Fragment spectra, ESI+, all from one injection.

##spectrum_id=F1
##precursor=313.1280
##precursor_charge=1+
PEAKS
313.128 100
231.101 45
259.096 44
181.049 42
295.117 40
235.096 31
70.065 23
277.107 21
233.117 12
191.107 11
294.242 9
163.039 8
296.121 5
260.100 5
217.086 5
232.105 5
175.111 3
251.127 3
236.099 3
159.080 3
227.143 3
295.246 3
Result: Losses from the precursor: H2O to 295.117, 2 H2O to 277.107, 3 H2O to 259.096. Low-mass fragments fit 70.065 C4H8N+. Possible markers: 70.065 (proline immonium). Elutes at 3.5 min.

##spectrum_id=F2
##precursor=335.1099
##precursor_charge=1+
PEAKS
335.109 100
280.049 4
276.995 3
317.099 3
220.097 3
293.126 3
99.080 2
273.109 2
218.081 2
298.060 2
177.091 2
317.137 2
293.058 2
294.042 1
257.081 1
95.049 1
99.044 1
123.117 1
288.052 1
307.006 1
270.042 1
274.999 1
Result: Tentative composition C15H20NaO7+. Elutes at 3.5 min.

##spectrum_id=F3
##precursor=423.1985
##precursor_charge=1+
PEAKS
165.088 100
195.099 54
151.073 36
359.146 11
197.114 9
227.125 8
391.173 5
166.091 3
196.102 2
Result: No confident match or formula. Elutes at 3.5 min.

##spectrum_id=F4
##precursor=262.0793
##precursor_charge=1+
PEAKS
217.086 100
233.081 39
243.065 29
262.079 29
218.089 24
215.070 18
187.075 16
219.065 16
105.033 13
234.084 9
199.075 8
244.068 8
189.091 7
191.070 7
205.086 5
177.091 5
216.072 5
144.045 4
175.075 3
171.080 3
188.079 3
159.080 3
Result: Likely formula C14H12O5 ([M+H]+, ion C14H13O5+). The selected precursor is its M+1 isotope peak. Confidence 0.84. Elutes at 3.5 min.

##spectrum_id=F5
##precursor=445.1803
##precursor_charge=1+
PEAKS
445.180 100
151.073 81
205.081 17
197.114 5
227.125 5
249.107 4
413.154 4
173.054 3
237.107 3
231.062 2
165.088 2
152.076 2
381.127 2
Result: No confident match or formula. Elutes at 3.5 min.

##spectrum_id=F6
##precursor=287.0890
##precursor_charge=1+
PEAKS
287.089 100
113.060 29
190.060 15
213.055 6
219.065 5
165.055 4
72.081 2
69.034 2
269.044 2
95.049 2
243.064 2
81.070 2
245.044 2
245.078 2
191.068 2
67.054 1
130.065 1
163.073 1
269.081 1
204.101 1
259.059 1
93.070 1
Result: Tentative composition C14H16NaO5+. Confidence 0.51. Elutes at 3.5 min.
Annotated peaks: 67.054: C5H7+; 69.034: C4H5O+; 81.070: C6H9+; 93.070: C7H9+; 95.049: C6H7O+; 113.060: C6H9O2+; 163.073: C8H12NaO2+; 165.055: C9H9O3+; 190.060: C9H11NaO3+•; 191.068: C9H12NaO3+ (loss of C5H4O2); 213.055: C13H9O3+ (loss of CH7NaO2); 219.065: C12H11O4+ (loss of C2H5NaO); 245.078: C12H14NaO4+ (loss of C2H2O); 287.089: C14H16NaO5+ precursor

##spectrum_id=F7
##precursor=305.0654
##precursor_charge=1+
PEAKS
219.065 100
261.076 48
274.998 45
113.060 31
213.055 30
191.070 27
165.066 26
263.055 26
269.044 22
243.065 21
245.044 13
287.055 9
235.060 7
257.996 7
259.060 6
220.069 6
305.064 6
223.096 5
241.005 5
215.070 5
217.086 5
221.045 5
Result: Likely formula C15H12O7 ([M+H]+, ion C15H13O7+). Confidence 0.89. Elutes at 3.6 min.
Annotated peaks: 191.070: C11H11O3+; 213.055: C13H9O3+ (loss of C2H4O4); 215.070: C13H11O3+ (loss of C2H2O4); 217.086: C13H13O3+ (loss of C2O4); 219.065: C12H11O4+ (loss of C3H2O3); 221.045: C11H9O5+ (loss of C4H4O2); 235.060: C12H11O5+ (loss of C3H2O2); 243.065: C14H11O4+ (loss of CH2O3); 245.044: C13H9O5+ (loss of C2H4O2); 259.060: C14H11O5+ (loss of CH2O2); 261.076: C14H13O5+ (loss of CO2); 263.055: C13H11O6+ (loss of C2H2O); 269.044: C15H9O5+ (loss of 2 H2O); 287.055: C15H11O6+ (loss of H2O); 305.064: C15H13O7+ precursor

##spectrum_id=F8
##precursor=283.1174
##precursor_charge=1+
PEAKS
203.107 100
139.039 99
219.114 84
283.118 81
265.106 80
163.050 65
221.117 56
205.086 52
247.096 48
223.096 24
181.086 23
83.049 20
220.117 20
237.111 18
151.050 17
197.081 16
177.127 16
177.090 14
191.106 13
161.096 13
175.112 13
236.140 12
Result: Losses from the precursor: H2O to 265.106, 2 H2O to 247.096, CH2O2 to 237.111, C2H4O2 to 223.096. Low-mass fragments fit 139.039 C7H7O3+, 83.049 C5H7O+. Elutes at 3.6 min.

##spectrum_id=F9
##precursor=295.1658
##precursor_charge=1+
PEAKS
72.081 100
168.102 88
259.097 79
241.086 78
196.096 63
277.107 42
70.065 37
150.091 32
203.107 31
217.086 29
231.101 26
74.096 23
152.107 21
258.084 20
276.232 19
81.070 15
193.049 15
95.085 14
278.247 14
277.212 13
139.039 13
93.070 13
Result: Low-mass fragments fit 152.107 C9H14NO+, 150.091 C9H12NO+, 139.039 C7H7O3+, 95.085 C7H11+, 93.070 C7H9+, 81.070 C6H9+, 74.096 C4H12N+, 72.081 C4H10N+, 70.065 C4H8N+. Possible markers: 70.065 (proline immonium). Elutes at 3.7 min.

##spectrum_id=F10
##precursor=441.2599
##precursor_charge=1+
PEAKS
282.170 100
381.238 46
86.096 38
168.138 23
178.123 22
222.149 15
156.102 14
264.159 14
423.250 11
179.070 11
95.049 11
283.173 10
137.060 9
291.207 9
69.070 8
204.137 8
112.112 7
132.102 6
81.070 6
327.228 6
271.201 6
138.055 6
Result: Candidate ion formulas, none certain: C22H37N2O7+ 0.62. The first would be C22H36N2O7 as [M+H]+. If C22H37N2O7+: fragments: 423.250 C22H35N2O6+, 381.238 C20H33N2O5+, 327.228 C17H31N2O4+, 291.207 C17H27N2O2+, 282.170 C15H24NO4+, 271.201 C14H27N2O3+, 264.159 C15H22NO3+, 222.149 C13H20NO2+, 204.137 C13H18NO+, 179.070 C10H11O3+, 178.123 C11H16NO+, 168.138 C10H18NO+, 156.102 C8H14NO2+, 138.055 C7H8NO2+, 137.060 C8H9O2+, 132.102 C6H14NO2+, 112.112 C7H14N+, 95.049 C6H7O+, 86.096 C5H12N+, 81.070 C6H9+, 69.070 C5H9+. Losses from the precursor: H2O to 423.250, C2H4O2 to 381.238. Elutes at 3.7 min.

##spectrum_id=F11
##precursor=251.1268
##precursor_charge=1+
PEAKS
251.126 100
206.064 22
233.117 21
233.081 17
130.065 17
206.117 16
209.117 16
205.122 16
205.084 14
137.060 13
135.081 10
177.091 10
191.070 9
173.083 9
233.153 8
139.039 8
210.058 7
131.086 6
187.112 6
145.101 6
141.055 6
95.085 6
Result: Ion formula C14H19O4+; adduct and structure open. A better scan would help confirm this. Confidence 0.96. Elutes at 3.7 min.
Annotated peaks: 95.085: C7H11+; 131.086: C10H11+; 135.081: C9H11O+; 137.060: C8H9O2+; 139.039: C7H7O3+; 141.055: C7H9O3+; 145.101: C11H13+; 177.091: C11H13O2+ (loss of C3H6O2); 187.112: C13H15O+ (loss of CH2O2 + H2O); 191.070: C11H11O3+ (loss of C3H8O); 205.122: C13H17O2+ (loss of CH2O2); 209.117: C12H17O3+ (loss of C2H2O); 233.117: C14H17O3+ (loss of H2O); 251.126: C14H19O4+ precursor

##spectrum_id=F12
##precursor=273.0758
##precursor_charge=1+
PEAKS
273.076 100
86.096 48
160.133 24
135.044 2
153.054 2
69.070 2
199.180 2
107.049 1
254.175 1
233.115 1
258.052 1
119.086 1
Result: Low-mass fragments fit 86.096 C5H12N+. Possible markers: 86.096 (leucine or isoleucine immonium). Elutes at 3.8 min.

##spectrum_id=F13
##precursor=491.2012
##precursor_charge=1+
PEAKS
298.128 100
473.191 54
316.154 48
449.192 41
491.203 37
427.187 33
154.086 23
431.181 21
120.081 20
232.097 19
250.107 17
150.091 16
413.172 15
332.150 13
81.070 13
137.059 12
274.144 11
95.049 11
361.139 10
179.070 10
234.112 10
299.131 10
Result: Tentative composition C24H31N2O9+. Confidence 0.56. Elutes at 3.8 min.
Annotated peaks: 81.070: C6H9+; 95.049: C6H7O+; 120.081: C8H10N+; 137.059: C8H9O2+; 150.091: C9H12NO+; 154.086: C8H12NO2+; 179.070: C10H11O3+; 232.097: C13H14NO3+; 234.112: C13H16NO3+; 250.107: C13H16NO4+; 274.144: C16H20NO3+; 298.128: C14H20NO6+; 316.154: C18H22NO4+; 332.150: C18H22NO5+; 361.139: C18H21N2O6+; 427.187: C23H27N2O6+ (loss of CH2O2 + H2O); 431.181: C22H27N2O7+ (loss of C2H4O2); 449.192: C22H29N2O8+ (loss of C2H2O); 473.191: C24H29N2O8+ (loss of H2O); 491.203: C24H31N2O9+ precursor

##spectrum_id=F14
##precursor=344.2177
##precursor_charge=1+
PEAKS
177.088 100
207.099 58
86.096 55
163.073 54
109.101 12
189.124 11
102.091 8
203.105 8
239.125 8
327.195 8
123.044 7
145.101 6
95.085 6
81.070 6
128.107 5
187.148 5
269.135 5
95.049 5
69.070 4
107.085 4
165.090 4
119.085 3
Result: Likely formula C16H29N3O5 ([M+H]+, ion C16H30N3O5+). Elutes at 3.8 min.

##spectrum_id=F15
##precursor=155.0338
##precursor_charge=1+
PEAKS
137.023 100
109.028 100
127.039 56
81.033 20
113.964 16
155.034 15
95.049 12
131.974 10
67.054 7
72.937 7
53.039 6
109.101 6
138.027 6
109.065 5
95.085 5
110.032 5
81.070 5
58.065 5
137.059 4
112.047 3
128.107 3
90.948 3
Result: Likely formula C7H6O4 ([M+H]+, ion C7H7O4+). Confidence 0.90. Elutes at 3.9 min.
Annotated peaks: 53.039: C4H5+; 67.054: C5H7+ (loss of C2O4); 81.033: C5H5O+ (loss of C2H2O3); 109.028: C6H5O2+ (loss of CH2O2); 127.039: C6H7O3+ (loss of CO); 137.023: C7H5O3+ (loss of H2O); 155.034: C7H7O4+ precursor

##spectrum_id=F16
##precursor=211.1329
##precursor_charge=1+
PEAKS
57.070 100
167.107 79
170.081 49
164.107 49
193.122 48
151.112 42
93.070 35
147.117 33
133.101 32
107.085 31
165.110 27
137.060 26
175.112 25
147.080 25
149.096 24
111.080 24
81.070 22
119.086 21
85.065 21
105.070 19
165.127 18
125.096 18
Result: Losses from the precursor: H2O to 193.122, 2 H2O to 175.112, C2H4O2 to 151.112, CH2O2 + H2O to 147.117. Low-mass fragments fit 165.127 C11H17O+, 164.107 C10H14NO+, 151.112 C10H15O+, 149.096 C10H13O+, 147.117 C11H15+, 137.060 C8H9O2+, 133.101 C10H13+, 125.096 C8H13O+, 119.086 C9H11+, 111.080 C7H11O+, 107.085 C8H11+, 105.070 C8H9+, 93.070 C7H9+, 85.065 C5H9O+, 81.070 C6H9+, 57.070 C4H9+. Elutes at 3.9 min.

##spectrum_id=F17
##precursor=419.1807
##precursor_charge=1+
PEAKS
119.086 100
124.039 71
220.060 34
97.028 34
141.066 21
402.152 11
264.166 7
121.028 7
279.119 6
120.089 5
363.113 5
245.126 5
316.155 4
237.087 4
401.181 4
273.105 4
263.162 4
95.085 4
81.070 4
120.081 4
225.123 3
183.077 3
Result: Tentative composition C21H27N2O7+. A better scan would help confirm this. Confidence 0.74. Elutes at 3.9 min.
Annotated peaks: 97.028: C5H5O2+; 119.086: C9H11+; 121.028: C7H5O2+; 124.039: C6H6NO2+; 141.066: C6H9N2O2+; 220.060: C11H10NO4+; 237.087: C11H13N2O4+; 279.119: C10H19N2O7+; 316.155: C18H22NO4+

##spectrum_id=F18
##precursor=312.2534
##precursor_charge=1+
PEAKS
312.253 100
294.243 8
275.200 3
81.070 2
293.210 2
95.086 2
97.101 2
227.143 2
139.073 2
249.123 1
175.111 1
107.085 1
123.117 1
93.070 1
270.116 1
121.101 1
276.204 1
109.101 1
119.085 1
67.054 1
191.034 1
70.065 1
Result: Tentative composition C18H34NO3+. Confidence 0.90. Elutes at 3.9 min.
Annotated peaks: 67.054: C5H7+; 70.065: C4H8N+; 81.070: C6H9+; 93.070: C7H9+; 95.086: C7H11+; 97.101: C7H13+; 107.085: C8H11+; 109.101: C8H13+; 119.085: C9H11+; 123.117: C9H15+; 294.243: C18H32NO2+ (loss of H2O); 312.253: C18H34NO3+ precursor

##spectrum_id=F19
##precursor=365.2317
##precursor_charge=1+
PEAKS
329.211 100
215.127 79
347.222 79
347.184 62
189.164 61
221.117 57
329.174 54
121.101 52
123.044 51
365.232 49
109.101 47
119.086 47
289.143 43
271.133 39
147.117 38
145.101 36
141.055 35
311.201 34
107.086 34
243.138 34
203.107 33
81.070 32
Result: Likely formula C21H32O5 ([M+H]+, ion C21H33O5+). Confidence 0.84. Elutes at 4.0 min.
Possible structures for C21H32O5 [M+H]+ (probability): Talarolutin B, CC1CC(=O)C2=C(O1)OC1(C)CCC3C(C)(C)C(O)CC(O)C3(C)C1C2 0.07; Bicycloalternarene 8, CC(=CCC=C(C)C1CCC(C)(O)C1CC1=C(O)C(O)CCC1=O)CO 0.06; something else 0.87
Annotated peaks: 81.070: C6H9+; 107.086: C8H11+; 109.101: C8H13+; 119.086: C9H11+; 123.044: C7H7O2+; 141.055: C7H9O3+; 145.101: C11H13+; 147.117: C11H15+; 189.164: C14H21+; 203.107: C13H15O2+; 215.127: C11H19O4+; 221.117: C13H17O3+; 311.201: C21H27O2+ (loss of 3 H2O); 329.211: C21H29O3+ (loss of 2 H2O); 347.222: C21H31O4+ (loss of H2O); 365.232: C21H33O5+ precursor

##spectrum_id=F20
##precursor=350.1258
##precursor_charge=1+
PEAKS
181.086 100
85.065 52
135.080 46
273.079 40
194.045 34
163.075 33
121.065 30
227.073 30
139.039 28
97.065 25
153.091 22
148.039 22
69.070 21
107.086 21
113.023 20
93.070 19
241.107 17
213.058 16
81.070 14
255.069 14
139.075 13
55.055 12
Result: Tentative composition C14H24NO7S+. Confidence 0.81. Elutes at 4.0 min.
Annotated peaks: 55.055: C4H7+; 69.070: C5H9+; 81.070: C6H9+; 85.065: C5H9O+; 93.070: C7H9+; 97.065: C6H9O+; 107.086: C8H11+; 113.023: C5H5O3+; 121.065: C8H9O+; 135.080: C9H11O+; 139.039: C7H7O3+; 139.075: C8H11O2+; 153.091: C9H13O2+; 163.075: C10H11O2+; 181.086: C10H13O3+; 213.058: C10H13O3S+; 227.073: C11H15O3S+; 241.107: C12H17O5+; 255.069: C12H15O4S+ (loss of C2H9NO3); 273.079: C12H17O5S+ (loss of C2H7NO2)

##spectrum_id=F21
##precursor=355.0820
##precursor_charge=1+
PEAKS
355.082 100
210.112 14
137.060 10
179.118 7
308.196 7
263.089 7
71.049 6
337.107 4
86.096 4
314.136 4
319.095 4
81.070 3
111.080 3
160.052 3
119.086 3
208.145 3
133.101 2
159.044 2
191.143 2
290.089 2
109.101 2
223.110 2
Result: Low-mass fragments fit 137.060 C8H9O2+, 133.101 C10H13+, 119.086 C9H11+, 111.080 C7H11O+, 109.101 C8H13+, 86.096 C5H12N+, 81.070 C6H9+, 71.049 C4H7O+. Possible markers: 86.096 (leucine or isoleucine immonium). Elutes at 4.0 min.

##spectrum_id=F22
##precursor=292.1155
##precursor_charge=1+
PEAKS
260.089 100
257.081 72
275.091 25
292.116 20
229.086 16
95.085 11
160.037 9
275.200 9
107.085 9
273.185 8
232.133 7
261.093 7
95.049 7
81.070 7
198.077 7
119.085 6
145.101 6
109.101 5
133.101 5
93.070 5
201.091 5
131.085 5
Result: Tentative composition C13H19NNaO5+. A better scan would help confirm this. Elutes at 4.1 min.

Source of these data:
Source: Alternaria
MS platform: Q Exactive
Study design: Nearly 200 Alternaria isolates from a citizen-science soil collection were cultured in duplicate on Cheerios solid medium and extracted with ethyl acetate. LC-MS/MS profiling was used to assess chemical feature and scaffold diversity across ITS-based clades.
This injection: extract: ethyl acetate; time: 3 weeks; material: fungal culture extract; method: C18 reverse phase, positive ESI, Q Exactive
Title: Chemical and Genetic Fungal Diversity
Repository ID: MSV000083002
